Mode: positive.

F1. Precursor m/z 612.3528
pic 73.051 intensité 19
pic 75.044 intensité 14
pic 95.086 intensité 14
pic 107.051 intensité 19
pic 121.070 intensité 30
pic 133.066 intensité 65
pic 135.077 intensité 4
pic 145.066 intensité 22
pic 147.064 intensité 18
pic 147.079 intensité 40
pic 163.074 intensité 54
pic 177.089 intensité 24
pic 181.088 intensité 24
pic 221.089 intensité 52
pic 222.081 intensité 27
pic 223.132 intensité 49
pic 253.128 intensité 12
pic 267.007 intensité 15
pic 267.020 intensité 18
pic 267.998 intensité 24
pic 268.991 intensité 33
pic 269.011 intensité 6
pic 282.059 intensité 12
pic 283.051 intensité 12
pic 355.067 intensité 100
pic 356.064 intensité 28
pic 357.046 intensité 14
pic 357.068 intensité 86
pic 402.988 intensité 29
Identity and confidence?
Low-mass fragments fit 95.086 C7H11+, 75.044 C3H7O2+. Eluted at 13.5 min.

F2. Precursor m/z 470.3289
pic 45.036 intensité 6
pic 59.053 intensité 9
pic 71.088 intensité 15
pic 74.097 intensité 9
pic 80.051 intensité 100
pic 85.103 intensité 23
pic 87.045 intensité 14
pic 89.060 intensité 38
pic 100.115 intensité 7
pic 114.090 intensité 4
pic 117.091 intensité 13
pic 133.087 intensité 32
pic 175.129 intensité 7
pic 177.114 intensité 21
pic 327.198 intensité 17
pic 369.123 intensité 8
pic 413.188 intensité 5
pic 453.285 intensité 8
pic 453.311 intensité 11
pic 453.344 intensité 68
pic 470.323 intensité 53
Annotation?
Low-mass fragments fit 89.060 C4H9O2+, 87.045 C4H7O2+, 85.103 C6H13+, 80.051 C5H6N+, 74.097 C4H12N+. Possible markers: 89.060 (polyethylene glycol unit). Eluted at 13.6 min.

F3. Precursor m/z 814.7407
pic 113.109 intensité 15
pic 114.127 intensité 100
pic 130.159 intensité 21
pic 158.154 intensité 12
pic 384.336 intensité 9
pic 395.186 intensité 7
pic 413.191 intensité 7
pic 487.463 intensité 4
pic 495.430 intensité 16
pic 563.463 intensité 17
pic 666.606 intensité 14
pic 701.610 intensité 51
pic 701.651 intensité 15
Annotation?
Low-mass fragments fit 130.159 C8H20N+, 114.127 C7H16N+, 113.109 C6H13N2+. Eluted at 13.7 min.

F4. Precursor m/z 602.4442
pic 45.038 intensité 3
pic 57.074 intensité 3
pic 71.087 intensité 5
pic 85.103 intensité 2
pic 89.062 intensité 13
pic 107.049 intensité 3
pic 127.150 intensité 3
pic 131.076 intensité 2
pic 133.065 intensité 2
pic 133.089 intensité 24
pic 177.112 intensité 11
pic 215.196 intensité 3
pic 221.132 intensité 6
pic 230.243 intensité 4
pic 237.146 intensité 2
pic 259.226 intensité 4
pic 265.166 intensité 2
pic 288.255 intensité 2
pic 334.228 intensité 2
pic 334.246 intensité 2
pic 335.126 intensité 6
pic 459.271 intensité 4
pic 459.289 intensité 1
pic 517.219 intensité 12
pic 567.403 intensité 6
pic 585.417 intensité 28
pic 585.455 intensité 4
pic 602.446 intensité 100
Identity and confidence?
Mass differences fit NH3 to 585.417. Low-mass fragments fit 127.150 C9H19+, 71.087 C5H11+. Eluted at 13.8 min.

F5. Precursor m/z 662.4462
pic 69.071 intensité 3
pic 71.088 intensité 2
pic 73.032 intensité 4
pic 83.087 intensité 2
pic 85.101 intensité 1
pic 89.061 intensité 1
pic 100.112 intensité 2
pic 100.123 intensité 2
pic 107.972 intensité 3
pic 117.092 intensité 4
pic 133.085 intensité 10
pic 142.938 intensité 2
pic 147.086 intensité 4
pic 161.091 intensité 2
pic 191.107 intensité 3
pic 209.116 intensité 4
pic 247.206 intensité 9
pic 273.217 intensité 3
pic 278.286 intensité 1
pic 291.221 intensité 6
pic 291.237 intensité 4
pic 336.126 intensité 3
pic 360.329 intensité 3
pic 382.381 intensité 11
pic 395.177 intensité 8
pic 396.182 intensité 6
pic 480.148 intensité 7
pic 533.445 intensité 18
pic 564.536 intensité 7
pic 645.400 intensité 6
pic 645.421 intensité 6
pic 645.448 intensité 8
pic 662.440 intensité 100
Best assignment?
Mass differences fit NH3 to 645.421. Low-mass fragments fit 161.091 C6H13N2O3+, 100.112 C6H14N+, 89.061 C4H9O2+, 85.101 C6H13+, 83.087 C6H11+, 69.071 C5H9+. Eluted at 13.9 min.

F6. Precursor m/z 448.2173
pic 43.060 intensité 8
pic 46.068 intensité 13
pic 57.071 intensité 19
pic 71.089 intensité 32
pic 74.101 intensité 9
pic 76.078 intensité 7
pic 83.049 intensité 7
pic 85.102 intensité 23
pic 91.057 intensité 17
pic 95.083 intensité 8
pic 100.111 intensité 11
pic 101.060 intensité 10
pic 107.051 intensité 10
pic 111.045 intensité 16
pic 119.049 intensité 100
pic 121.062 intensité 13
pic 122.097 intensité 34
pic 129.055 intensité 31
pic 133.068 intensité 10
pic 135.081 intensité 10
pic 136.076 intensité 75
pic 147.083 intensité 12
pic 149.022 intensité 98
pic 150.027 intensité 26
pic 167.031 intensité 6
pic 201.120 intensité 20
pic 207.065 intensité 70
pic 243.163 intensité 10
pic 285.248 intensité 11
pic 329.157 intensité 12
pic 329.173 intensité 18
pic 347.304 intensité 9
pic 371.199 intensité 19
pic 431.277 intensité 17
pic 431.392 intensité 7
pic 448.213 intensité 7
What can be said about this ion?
Low-mass fragments fit 122.097 C8H12N+, 100.111 C6H14N+, 85.102 C6H13+, 57.071 C4H9+. Eluted at 13.9 min.

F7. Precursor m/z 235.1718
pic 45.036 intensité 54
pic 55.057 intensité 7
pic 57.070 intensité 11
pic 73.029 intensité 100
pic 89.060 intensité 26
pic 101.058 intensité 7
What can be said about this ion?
Low-mass fragments fit 89.060 C4H9O2+, 73.029 C3H5O2+, 57.070 C4H9+. Possible markers: 89.060 (polyethylene glycol unit). Eluted at 14.0 min.

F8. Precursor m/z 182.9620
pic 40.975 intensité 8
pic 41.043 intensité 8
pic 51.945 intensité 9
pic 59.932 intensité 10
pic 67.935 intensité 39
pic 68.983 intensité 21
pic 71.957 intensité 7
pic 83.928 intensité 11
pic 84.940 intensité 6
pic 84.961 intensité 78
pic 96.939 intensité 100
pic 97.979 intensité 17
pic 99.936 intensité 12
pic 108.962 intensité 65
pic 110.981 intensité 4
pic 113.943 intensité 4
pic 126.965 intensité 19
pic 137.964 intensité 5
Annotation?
Reads as inorganic or metal-containing ion. A better scan would help confirm this. (p = 0.66). Eluted at 14.1 min.

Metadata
Source given for the study: unidentified soil organisms
MS platform: TripleTOF 5600
Run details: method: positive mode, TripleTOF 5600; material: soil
Project: Nitrogen deposition soil samples
